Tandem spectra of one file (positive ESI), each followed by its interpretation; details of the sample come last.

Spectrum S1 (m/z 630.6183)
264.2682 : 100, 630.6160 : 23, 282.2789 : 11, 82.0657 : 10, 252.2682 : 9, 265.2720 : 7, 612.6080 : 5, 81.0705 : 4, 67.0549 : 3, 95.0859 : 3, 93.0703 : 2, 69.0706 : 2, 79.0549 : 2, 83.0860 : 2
Ion formula C42H80NO2+; adduct and structure open. It comes off at 994 s.

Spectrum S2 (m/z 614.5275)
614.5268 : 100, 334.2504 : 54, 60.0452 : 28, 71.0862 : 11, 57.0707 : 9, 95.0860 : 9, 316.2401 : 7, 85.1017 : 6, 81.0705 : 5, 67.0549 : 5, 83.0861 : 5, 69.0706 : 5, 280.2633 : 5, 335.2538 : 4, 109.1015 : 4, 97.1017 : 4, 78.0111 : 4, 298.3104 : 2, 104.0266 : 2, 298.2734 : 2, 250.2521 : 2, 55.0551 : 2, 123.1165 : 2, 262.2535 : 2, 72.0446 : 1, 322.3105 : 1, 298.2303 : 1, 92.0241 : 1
By mass alone: 109.1015 C8H13+, 97.1017 C7H13+, 95.0860 C7H11+, 85.1017 C6H13+, 83.0861 C6H11+, 81.0705 C6H9+, 71.0862 C5H11+, 69.0706 C5H9+, 67.0549 C5H7+. It comes off at 995 s.

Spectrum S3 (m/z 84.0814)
55.0551 : 100 "C4H7+ loss of CH3N", 84.0813 : 30 "C5H10N+ precursor", 53.0030 : 26, 56.0584 : 7, 64.0599 : 5
Best ion formula, uncertain: C5H10N+. (p = 0.85). It comes off at 996 s.

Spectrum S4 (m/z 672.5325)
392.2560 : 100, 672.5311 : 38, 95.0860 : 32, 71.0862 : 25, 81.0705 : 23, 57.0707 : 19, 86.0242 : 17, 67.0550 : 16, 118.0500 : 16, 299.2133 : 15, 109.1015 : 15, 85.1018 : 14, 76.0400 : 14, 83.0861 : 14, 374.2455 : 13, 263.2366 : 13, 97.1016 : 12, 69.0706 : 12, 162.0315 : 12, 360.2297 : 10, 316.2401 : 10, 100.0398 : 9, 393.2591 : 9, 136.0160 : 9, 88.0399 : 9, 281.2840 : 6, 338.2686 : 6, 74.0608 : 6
By mass alone: 118.0500 C4H8NO3+, 109.1015 C8H13+, 100.0398 C4H6NO2+, 97.1016 C7H13+, 95.0860 C7H11+, 88.0399 C3H6NO2+, 86.0242 C3H4NO2+, 85.1018 C6H13+, 83.0861 C6H11+, 81.0705 C6H9+, 76.0400 C2H6NO2+, 74.0608 C3H8NO+, 71.0862 C5H11+, 69.0706 C5H9+, 67.0550 C5H7+. It comes off at 999 s.

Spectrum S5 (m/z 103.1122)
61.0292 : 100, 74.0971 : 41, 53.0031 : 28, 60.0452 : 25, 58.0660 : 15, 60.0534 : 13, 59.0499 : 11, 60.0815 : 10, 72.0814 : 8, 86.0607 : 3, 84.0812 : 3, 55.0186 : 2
By mass alone: 74.0971 C4H12N+, 72.0814 C4H10N+, 60.0815 C3H10N+, 59.0499 C3H7O+. It comes off at 999 s.

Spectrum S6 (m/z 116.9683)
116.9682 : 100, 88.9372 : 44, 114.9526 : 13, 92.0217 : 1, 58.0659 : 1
Reads as inorganic or metal-containing ion. (p = 0.80). It comes off at 1000 s.

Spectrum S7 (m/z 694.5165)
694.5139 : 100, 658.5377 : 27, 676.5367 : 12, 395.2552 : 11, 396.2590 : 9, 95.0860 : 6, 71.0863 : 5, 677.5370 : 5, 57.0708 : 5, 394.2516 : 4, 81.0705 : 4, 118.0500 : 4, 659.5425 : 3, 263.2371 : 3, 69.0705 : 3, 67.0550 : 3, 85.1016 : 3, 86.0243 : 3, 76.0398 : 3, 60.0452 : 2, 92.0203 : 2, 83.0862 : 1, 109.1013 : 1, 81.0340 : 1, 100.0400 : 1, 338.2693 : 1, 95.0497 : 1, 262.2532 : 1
By mass alone: 118.0500 C4H8NO3+, 109.1013 C8H13+, 95.0860 C7H11+, 86.0243 C3H4NO2+, 85.1016 C6H13+, 83.0862 C6H11+, 81.0705 C6H9+, 76.0398 C2H6NO2+, 71.0863 C5H11+, 69.0705 C5H9+, 67.0550 C5H7+. It comes off at 1000 s.

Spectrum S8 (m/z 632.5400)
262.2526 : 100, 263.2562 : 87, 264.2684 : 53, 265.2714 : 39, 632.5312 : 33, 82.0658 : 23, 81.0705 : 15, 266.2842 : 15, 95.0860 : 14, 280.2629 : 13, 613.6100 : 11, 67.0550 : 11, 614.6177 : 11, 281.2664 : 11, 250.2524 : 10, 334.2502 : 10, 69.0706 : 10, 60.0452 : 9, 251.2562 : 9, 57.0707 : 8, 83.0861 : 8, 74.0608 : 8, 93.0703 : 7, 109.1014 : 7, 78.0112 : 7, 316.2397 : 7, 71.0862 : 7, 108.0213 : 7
By mass alone: 109.1014 C8H13+, 95.0860 C7H11+, 93.0703 C7H9+, 83.0861 C6H11+, 82.0658 C5H8N+, 81.0705 C6H9+, 74.0608 C3H8NO+, 71.0862 C5H11+, 69.0706 C5H9+, 67.0550 C5H7+, 60.0452 C2H6NO+. It comes off at 1001 s.

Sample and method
Species: Homo sapiens
Mass spectrometer: Q-Exactive MS
Study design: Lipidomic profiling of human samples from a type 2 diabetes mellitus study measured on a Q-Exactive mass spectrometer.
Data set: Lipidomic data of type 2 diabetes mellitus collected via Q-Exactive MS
